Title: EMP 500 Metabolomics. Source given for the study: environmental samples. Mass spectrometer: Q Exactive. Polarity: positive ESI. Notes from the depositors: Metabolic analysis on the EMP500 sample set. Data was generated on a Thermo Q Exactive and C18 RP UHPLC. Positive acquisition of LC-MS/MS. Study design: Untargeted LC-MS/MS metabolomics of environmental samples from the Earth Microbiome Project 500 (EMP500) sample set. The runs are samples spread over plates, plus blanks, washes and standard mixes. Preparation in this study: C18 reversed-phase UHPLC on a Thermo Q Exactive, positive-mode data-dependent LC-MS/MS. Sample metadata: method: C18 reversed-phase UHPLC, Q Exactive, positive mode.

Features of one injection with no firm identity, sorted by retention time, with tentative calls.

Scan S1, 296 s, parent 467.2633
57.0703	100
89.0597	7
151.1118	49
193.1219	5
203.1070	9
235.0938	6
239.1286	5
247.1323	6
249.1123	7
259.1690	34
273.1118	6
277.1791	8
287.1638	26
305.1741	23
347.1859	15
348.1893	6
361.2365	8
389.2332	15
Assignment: Low-mass fragments fit 89.0597 C4H9O2+, 57.0703 C4H9+. No confident formula. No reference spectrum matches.

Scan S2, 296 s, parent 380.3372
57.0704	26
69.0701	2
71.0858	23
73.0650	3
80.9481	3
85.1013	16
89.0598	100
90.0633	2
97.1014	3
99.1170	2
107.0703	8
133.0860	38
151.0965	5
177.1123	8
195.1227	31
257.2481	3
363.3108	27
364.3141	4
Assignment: [M+NH4]+ of C20H42O5; probably 3,6,9,12-Tetraoxatetracosan-1-ol, CCCCCCCCCCCCOCCOCCOCCOCCO or a near isomer. Likely class: Organooxygen compounds.
Candidates for C20H42O5 [M+NH4]+, with the chance of each: 3,6,9,12-Tetraoxatetracosan-1-ol, CCCCCCCCCCCCOCCOCCOCCOCCO: 79%; 2-[2-[2-[2-(3-methylundecoxy)ethoxy]ethoxy]ethoxy]ethanol, CCCCCCCCC(C)CCOCCOCCOCCOCCO: 3%; none of these: 18%
Assigned peaks: 363.3108 = C20H43O5+ (NH3 lost); 195.1227 = C8H19O5+; 151.0965 = C6H15O4+; 107.0703 = C4H11O3+; 85.1013 = C6H13+; 71.0858 = C5H11+; 57.0704 = C4H9+

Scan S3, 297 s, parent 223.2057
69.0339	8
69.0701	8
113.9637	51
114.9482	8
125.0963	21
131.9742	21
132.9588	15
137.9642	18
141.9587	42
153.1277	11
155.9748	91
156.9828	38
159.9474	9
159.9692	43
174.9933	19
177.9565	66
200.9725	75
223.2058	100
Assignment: Likely formula C15H26O ([M+H]+, ion C15H27O+). Much of the strong signal is not assigned to this ion.

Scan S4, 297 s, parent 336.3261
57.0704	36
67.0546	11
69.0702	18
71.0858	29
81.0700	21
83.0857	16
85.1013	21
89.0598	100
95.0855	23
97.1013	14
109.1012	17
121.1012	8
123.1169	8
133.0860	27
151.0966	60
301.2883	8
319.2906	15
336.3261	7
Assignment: Best ion formula, uncertain: C22H42NO+. This scan alone may not settle the call.
Assigned peaks: 336.3261 = C22H42NO+ (precursor); 301.2883 = C22H37+ (H2O + NH3 lost); 123.1169 = C9H15+; 121.1012 = C9H13+; 109.1012 = C8H13+; 97.1013 = C7H13+; 95.0855 = C7H11+; 85.1013 = C6H13+; 83.0857 = C6H11+; 81.0700 = C6H9+; 71.0858 = C5H11+; 69.0702 = C5H9+; 67.0546 = C5H7+; 57.0704 = C4H9+

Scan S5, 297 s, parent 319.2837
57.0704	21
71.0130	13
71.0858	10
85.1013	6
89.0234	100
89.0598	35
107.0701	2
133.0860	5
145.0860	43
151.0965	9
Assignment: [M+H]+ of C18H38O4; a weak lead is Triethylene Glycol Monododecyl Ether, CCCCCCCCCCCCOCCOCCOCCO or something close to it.
Candidates for C18H38O4 [M+H]+, with the chance of each: Triethylene Glycol Monododecyl Ether, CCCCCCCCCCCCOCCOCCOCCO: 61%; none of these: 39%
Assigned peaks: 151.0965 = C6H15O4+; 145.0860 = C7H13O3+; 89.0234 = C3H5O3+; 85.1013 = C6H13+; 71.0858 = C5H11+; 71.0130 = C3H3O2+; 57.0704 = C4H9+

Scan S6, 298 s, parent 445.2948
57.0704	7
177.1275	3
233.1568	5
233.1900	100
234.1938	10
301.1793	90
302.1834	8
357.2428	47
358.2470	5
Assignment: Likely formula C27H40O5 ([M+H]+, ion C27H41O5+). This scan alone may not settle the call.
Candidates for C27H40O5 [M+H]+, with the chance of each: CC(C)CC=CC(C)C1CCC2C(=CC(=O)OC3(C)CCC(O)CC3=O)C(=O)CCC21C: 31%; none of these: 69%
Assigned peaks: 357.2428 = C23H33O3+ (C4H8O2 lost); 301.1793 = C19H25O3+; 233.1900 = C16H25O+; 57.0704 = C4H9+

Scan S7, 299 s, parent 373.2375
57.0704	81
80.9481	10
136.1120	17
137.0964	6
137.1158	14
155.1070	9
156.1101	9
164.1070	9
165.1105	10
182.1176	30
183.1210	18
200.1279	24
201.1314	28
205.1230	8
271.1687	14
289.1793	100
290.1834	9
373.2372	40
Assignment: Likely formula C23H32O4 ([M+H]+, ion C23H33O4+).
Candidates for C23H32O4 [M+H]+, with the chance of each: CCCCC(=O)Oc1cc(O)cc2c1C1CCC3(C)C(O)CCC3C1CC2: 14%; CCC(C)C(=O)C1=C(O)C2(CC=C(C)C)CC3C(C)(C)CCC3(C1=O)C2=O: 8%; CC(C)=CCC12CC3C(C)(C)CCC3(C(=O)C(C(=O)CC(C)C)=C1O)C2=O: 6%; CC(C)(C)C(=O)Oc1cc(O)cc2c1C1CCC3(C)C(O)CCC3C1CC2: 5%; CC(C)CC(=O)Oc1cc(O)cc2c1C1CCC3(C)C(O)CCC3C1CC2: 5%; none of these: 62%
Assigned peaks: 373.2372 = C23H33O4+ (precursor); 289.1793 = C18H25O3+ (C5H8O lost); 271.1687 = C18H23O2+; 205.1230 = C13H17O2+; 155.1070 = C9H15O2+; 137.0964 = C9H13O+; 57.0704 = C4H9+

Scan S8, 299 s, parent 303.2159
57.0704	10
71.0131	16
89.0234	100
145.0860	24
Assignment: Tentatively dibutyl 2-butoxybutanedioate, CCCCOC(=O)CC(OCCCC)C(=O)OCCCC (C16H30O5, [M+H]+).
Candidates for C16H30O5 [M+H]+, with the chance of each: dibutyl 2-butoxybutanedioate, CCCCOC(=O)CC(OCCCC)C(=O)OCCCC: 60%; bis(2-methylpropyl) 2-(2-methylpropoxy)butanedioate, CC(C)COC(=O)CC(OCC(C)C)C(=O)OCC(C)C: 9%; none of these: 31%
Assigned peaks: 145.0860 = C7H13O3+; 89.0234 = C3H5O3+; 71.0131 = C3H3O2+; 57.0704 = C4H9+

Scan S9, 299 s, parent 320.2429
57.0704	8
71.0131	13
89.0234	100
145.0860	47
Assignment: Tentatively dibutyl 2-butoxybutanedioate, CCCCOC(=O)CC(OCCCC)C(=O)OCCCC (C16H30O5, [M+NH4]+).
Candidates for C16H30O5 [M+NH4]+, with the chance of each: dibutyl 2-butoxybutanedioate, CCCCOC(=O)CC(OCCCC)C(=O)OCCCC: 55%; bis(2-methylpropyl) 2-(2-methylpropoxy)butanedioate, CC(C)COC(=O)CC(OCC(C)C)C(=O)OCC(C)C: 15%; bis(2-methylpropyl) 2-butoxybutanedioate, CCCCOC(CC(=O)OCC(C)C)C(=O)OCC(C)C: 4%; none of these: 26%
Assigned peaks: 145.0860 = C7H13O3+; 89.0234 = C3H5O3+; 71.0131 = C3H3O2+; 57.0704 = C4H9+

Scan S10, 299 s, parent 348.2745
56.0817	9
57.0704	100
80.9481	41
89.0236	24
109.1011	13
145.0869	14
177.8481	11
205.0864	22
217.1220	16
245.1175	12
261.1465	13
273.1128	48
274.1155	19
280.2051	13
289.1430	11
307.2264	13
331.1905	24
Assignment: Low-mass fragments fit 145.0869 C7H13O3+, 109.1011 C8H13+, 89.0236 C3H5O3+, 57.0704 C4H9+. No confident formula. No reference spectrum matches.

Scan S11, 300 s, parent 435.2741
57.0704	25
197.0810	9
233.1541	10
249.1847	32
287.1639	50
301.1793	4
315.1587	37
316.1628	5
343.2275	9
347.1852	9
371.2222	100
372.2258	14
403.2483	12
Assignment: Likely formula C25H38O6 ([M+H]+, ion C25H39O6+).
Assigned peaks: 403.2483 = C24H35O5+ (CH4O lost); 371.2222 = C23H31O4+ (C2H8O2 lost); 347.1852 = C20H27O5+ (C5H12O lost); 343.2275 = C22H31O3+ (C3H8O3 lost); 301.1793 = C19H25O3+; 287.1639 = C18H23O3+; 249.1847 = C16H25O2+; 233.1541 = C15H21O2+; 197.0810 = C10H13O4+; 57.0704 = C4H9+

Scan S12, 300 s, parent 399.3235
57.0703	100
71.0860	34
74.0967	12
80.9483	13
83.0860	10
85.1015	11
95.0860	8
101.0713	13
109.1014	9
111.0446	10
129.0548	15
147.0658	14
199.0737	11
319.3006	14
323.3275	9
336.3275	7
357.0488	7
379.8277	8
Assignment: Best ion formula, uncertain: C27H43O2+. The call may need more than this one scan.
Assigned peaks: 319.3006 = C22H39O+ (C5H4O lost); 111.0446 = C6H7O2+; 109.1014 = C8H13+; 95.0860 = C7H11+; 85.1015 = C6H13+; 83.0860 = C6H11+; 71.0860 = C5H11+; 57.0703 = C4H9+

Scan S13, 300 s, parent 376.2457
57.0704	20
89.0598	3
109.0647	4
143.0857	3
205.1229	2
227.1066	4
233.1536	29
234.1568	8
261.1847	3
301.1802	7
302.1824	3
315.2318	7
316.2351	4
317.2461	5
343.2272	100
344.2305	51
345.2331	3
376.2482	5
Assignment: Composition C20H35NNaO4+; not identified further. Another ion of the same compound would help confirm this.

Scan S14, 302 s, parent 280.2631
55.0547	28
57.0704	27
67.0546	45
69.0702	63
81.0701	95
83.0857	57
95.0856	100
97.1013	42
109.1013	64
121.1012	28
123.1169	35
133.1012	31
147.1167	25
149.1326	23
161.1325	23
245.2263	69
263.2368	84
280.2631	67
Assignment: Composition C18H34NO+; not identified further. Likely class: Fatty Acyls.
Assigned peaks: 280.2631 = C18H34NO+ (precursor); 263.2368 = C18H31O+ (NH3 lost); 245.2263 = C18H29+ (H2O + NH3 lost); 149.1326 = C11H17+; 147.1167 = C11H15+; 133.1012 = C10H13+; 123.1169 = C9H15+; 121.1012 = C9H13+; 109.1013 = C8H13+; 97.1013 = C7H13+; 95.0856 = C7H11+; 83.0857 = C6H11+; 81.0701 = C6H9+; 69.0702 = C5H9+; 67.0546 = C5H7+; 57.0704 = C4H9+; 55.0547 = C4H7+

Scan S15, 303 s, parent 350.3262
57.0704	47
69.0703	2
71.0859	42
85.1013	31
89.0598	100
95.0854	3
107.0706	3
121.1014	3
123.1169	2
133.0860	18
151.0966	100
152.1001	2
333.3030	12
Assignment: [M+NH4]+ of C19H40O4; a weak lead is 2-[2-(2-tridecoxyethoxy)ethoxy]ethanol, CCCCCCCCCCCCCOCCOCCOCCO or something close to it. Likely class: Organooxygen compounds.
Candidates for C19H40O4 [M+NH4]+, with the chance of each: 2-[2-(2-tridecoxyethoxy)ethoxy]ethanol, CCCCCCCCCCCCCOCCOCCOCCO: 58%; 2-[2-[2-(11-methyldodecoxy)ethoxy]ethoxy]ethanol, CC(C)CCCCCCCCCCOCCOCCOCCO: 7%; none of these: 35%
Assigned peaks: 151.0966 = C6H15O4+; 85.1013 = C6H13+; 71.0859 = C5H11+; 57.0704 = C4H9+
